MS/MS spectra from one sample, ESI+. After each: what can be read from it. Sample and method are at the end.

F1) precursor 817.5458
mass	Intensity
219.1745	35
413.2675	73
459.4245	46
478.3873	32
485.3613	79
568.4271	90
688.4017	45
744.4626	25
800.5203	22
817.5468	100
Neutral losses: NH3 to 800.5203. Formula: undetermined. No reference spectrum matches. Observed at 5.1 min.

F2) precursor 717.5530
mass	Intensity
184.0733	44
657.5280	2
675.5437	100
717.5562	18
Ion C39H78N2O7P+, likely [M+H]+ of C39H77N2O7P; structure open. Observed at 5.2 min.
Annotated peaks: 184.0733 C5H15NO4P+ | 675.5437 C37H76N2O6P+ | 717.5562 C39H78N2O7P+ (precursor)

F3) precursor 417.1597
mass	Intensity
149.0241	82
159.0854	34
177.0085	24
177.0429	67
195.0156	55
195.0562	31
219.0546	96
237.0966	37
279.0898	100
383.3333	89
Best ion formula, uncertain: C19H31O6P2+. A better scan would help confirm this. Observed at 5.2 min.
Chance of each structure for C19H30O6P2 [M+H]+: CC(C)(C)c1ccc(OP2OCC3(COP(O)OC3)CO2)c(C(C)(C)C)c1: 25% | not listed: 75%
Annotated peaks: 149.0241 C8H5O3+ | 177.0085 C2H11O5P2+ | 177.0429 C3H15O4P2+ | 219.0546 C5H17O5P2+ | 279.0898 C11H21O4P2+

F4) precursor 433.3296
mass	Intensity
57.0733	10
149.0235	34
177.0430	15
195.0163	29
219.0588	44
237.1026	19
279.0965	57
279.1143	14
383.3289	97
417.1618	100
Best ion formula, uncertain: C27H45O4+. This spectrum alone may not be enough to confirm it. Much of the strong signal is not assigned to this ion. Observed at 5.2 min.

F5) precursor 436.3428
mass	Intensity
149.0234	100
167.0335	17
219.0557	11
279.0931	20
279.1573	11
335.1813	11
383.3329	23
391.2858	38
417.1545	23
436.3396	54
Best ion formula, uncertain: C26H46NO4+. Observed at 5.2 min.
Annotated peaks: 149.0234 C8H5O3+ | 167.0335 C8H7O4+ | 279.1573 C16H23O4+ | 391.2858 C24H39O4+ | 436.3396 C26H46NO4+ (precursor)

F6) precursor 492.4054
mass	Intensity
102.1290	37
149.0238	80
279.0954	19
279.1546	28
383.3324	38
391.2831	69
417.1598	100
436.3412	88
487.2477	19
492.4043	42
Best ion formula, uncertain: C30H54NO4+. A better scan would help confirm this. Observed at 5.2 min.
Annotated peaks: 149.0238 C8H5O3+ | 383.3324 C27H43O+ | 391.2831 C24H39O4+ | 436.3412 C26H46NO4+ | 492.4043 C30H54NO4+ (precursor)

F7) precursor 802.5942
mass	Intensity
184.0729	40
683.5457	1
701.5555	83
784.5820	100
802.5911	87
Best ion formula, uncertain: C44H85NO9P+. Likely class: Glycerophospholipids. Observed at 5.3 min.
Annotated peaks: 184.0729 C5H15NO4P+ | 784.5820 C44H83NO8P+ | 802.5911 C44H85NO9P+ (precursor)

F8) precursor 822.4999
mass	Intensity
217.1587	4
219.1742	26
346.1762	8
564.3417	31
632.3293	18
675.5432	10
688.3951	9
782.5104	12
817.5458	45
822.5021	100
Best ion formula, uncertain: C48H69N3NaO7+. Observed at 5.3 min.
Chance of each structure for C48H69N3O7 [M+Na]+: CC(C)(C)c1cc(Cn2c(=O)n(Cc3cc(C(C)(C)C)c(O)c(C(C)(C)C)c3)c(=O)n(C(O)c3cc(C(C)(C)C)c(O)c(C(C)(C)C)c3)c2=O)cc(C(C)(C)C)c1O (in silico): 5% | CC(C)(C)c1cc(Cn2c(=O)n(Cc3cc(C(C)(C)C)c(O)c(C(C)(C)C)c3)c(=O)n(Cc3cc(C(C)(C)C)c(O)c(C(C)(C)CO)c3)c2=O)cc(C(C)(C)C)c1O (in silico): 5% | CC(C)(C)c1cc(Cn2c(=O)n(Cc3cc(C(C)(C)C)c(O)c(C(C)(C)C)c3)c(=O)n(Cc3cc(C(C)(C)C)c(O)c(C(C)(C)C)c3O)c2=O)cc(C(C)(C)C)c1O (in silico): 3% | not listed: 87%
Annotated peaks: 217.1587 C15H21O+ | 219.1742 C15H23O+ | 822.5021 C48H69N3NaO7+ (precursor)

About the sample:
Organism: Homo sapiens
Sample metadata: material: plasma
Title: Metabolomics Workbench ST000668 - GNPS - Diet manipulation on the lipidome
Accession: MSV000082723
